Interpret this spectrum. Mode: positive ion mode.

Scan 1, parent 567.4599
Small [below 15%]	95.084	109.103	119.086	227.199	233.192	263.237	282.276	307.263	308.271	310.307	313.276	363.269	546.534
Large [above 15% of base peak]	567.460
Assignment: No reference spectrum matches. No formula scored well. tR 10.7 min.

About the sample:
Organism: Homo sapiens
Instrument: maXis
Preparation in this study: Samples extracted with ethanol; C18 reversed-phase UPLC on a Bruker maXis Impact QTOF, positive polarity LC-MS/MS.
This injection: clinical group: healthy late preterm infant; material: feces; method: C18 RP-UPLC maXis Impact positive mode
